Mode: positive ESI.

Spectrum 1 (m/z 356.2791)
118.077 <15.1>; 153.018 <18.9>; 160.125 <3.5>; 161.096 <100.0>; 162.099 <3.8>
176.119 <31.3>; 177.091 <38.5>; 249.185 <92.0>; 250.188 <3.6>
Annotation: Main product ions: 177.091 C11H13O2+, 161.096 C11H13O+. [M+NH4]+ of C20H34O4; best candidate, uncertain: 1,4-bis(2-tert-butylperoxypropan-2-yl)benzene, CC(C)(C)OOC(C)(C)c1ccc(C(C)(C)OOC(C)(C)C)cc1. tR 6.5 min.
Candidates for C20H34O4 [M+NH4]+, with the chance of each: 1,4-bis(2-tert-butylperoxypropan-2-yl)benzene, CC(C)(C)OOC(C)(C)c1ccc(C(C)(C)OOC(C)(C)C)cc1, p=57% | none of these, p=43%

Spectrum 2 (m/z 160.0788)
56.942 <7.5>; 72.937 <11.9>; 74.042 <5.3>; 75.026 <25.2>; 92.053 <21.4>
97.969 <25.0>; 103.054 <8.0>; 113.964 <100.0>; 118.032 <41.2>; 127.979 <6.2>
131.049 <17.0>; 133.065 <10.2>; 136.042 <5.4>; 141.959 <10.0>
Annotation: Losses from the precursor: C3H6 to 118.032. tR 6.5 min.

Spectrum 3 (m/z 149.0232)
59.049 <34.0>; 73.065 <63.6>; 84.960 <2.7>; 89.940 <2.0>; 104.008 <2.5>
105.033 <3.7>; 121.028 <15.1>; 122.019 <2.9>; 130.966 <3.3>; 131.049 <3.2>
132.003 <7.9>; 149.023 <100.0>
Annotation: Losses from the precursor: CO to 121.028. Ion formula C8H5O3+; adduct and structure open. May be an in-source fragment. tR 6.4 min.

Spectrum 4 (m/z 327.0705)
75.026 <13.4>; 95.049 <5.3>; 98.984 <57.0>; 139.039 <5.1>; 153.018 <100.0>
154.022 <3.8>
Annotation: Fragments: 153.018 C7H5O4+, 139.039 C7H7O3+, 95.049 C6H7O+. Ion formula C14H15O9+; adduct and structure open. tR 6.5 min.
Candidates, with the chance of each: Theogallin, O=C(OC1CC(O)(C(=O)O)CC(O)C1O)c1cc(O)c(O)c(O)c1 as [M+H-H2O]+, p=30% | 5-Galloylshikimic acid, O=C(O)C1=CC(O)C(O)C(OC(=O)c2cc(O)c(O)c(O)c2)C1 as [M+H]+, p=18% | O=C(O)C1=CC(O)C(OC(=O)c2cc(O)c(O)c(O)c2)C(O)C1 as [M+H]+, p=6% | 4-O-Galloylquinic acid, O=C(OC1C(O)CC(O)(C(=O)O)CC1O)c1cc(O)c(O)c(O)c1 as [M+H-H2O]+, p=5% | O=C(OC1(C(=O)O)CC(O)C(O)C(O)C1)c1cc(O)c(O)c(O)c1 as [M+H-H2O]+, p=4% | none of these, p=37%

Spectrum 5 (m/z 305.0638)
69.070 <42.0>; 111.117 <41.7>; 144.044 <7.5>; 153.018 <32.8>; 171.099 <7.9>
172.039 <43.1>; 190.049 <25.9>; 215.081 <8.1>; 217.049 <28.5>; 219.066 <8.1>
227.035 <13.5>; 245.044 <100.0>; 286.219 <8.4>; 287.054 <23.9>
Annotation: Losses from the precursor: H2O to 287.054. Likely formula C15H12O7 ([M+H]+, ion C15H13O7+). This scan alone may not settle the call. tR 6.4 min.

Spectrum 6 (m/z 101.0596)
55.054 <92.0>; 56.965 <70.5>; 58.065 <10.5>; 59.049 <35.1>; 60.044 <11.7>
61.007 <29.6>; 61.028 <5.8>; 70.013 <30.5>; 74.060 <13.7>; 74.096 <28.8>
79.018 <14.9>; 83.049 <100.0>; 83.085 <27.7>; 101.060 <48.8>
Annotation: Losses from the precursor: H2O to 83.049, C2H2O to 59.049, CH2O2 to 55.054. Ion formula C5H9O2+; adduct and structure open. This scan alone may not settle the call. tR 6.4 min.

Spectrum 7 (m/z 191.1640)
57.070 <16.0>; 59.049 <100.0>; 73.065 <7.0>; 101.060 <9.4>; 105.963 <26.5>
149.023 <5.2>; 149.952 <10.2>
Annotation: Likely formula C10H22O3 ([M+H]+, ion C10H23O3+). Likely class: Organooxygen compounds. tR 6.4 min.
Candidates for C10H22O3 [M+H]+, with the chance of each: 1-(1-butoxypropan-2-yloxy)propan-2-ol, CCCCOCC(C)OCC(C)O, p=18% | 2-(2-butoxypropoxy)propan-1-ol, CCCCOC(C)COC(C)CO, p=5% | none of these, p=77%

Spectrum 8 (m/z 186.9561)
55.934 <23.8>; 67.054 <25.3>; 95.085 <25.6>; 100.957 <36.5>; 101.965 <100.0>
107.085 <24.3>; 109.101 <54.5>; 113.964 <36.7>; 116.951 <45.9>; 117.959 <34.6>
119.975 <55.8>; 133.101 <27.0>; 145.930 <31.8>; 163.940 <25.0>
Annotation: Reads as inorganic or metal-containing ion. tR 6.5 min.

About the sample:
The study covers: Aspergillaceae sp., Meruliaceae sp.
Instrument: Q Exactive Plus
Study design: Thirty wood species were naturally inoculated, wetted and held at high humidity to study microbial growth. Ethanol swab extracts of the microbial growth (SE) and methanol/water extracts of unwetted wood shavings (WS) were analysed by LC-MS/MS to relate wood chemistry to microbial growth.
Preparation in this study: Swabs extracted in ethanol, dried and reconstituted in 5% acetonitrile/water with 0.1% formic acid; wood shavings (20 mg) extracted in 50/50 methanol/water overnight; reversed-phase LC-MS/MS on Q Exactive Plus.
Sample metadata: extract: 50/50 methanol/water; material: unwetted wood shavings
Study: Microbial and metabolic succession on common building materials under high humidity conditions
